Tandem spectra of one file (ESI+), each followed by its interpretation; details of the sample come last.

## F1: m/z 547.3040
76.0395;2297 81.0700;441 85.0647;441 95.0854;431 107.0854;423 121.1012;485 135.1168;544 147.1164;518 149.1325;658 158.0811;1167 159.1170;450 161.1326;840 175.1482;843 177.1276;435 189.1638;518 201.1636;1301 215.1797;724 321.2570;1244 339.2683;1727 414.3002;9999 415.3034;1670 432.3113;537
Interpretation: The ion is C26H47N2O8S+. Retention 4.5 min.

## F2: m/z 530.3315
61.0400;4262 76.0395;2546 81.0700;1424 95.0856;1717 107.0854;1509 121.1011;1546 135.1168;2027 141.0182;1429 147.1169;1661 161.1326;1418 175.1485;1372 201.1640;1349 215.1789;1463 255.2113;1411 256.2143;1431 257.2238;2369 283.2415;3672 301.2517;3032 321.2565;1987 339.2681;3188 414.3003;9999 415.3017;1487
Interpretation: Best ion formula, uncertain: C27H48NO9+. Retention 4.5 min.
Annotated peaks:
81.0700 C6H9+
95.0856 C7H11+
107.0854 C8H11+
121.1011 C9H13+
135.1168 C10H15+
141.0182 C6H5O4+
147.1169 C11H15+
161.1326 C12H17+
175.1485 C13H19+
201.1640 C15H21+
215.1789 C16H23+
255.2113 C19H27+
283.2415 C21H31+
301.2517 C21H33O+
321.2565 C24H33+
339.2681 C24H35O+
414.3003 C26H40NO3+

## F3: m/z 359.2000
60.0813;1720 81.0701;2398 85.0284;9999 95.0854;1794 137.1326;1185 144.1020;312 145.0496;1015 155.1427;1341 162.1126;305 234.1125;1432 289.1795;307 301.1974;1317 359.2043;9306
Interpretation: Fragments with one fitting formula: 137.1326 C10H17+, 95.0854 C7H11+, 85.0284 C4H5O2+, 81.0701 C6H9+, 60.0813 C3H10N+. Possible markers: 85.0284 (the acylcarnitine marker). Retention 4.6 min.

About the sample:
Organism: Homo sapiens
MS platform: Q Exactive
Preparation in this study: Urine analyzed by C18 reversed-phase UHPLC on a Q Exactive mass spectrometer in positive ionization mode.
Sample: material: urine; method: C18 RP-UHPLC positive mode, Q Exactive; clinical group: type 1 diabetes
Title: SEED Grants - - Urine
Tags: GNPS, Urine, SEED Grants, Metabolomics
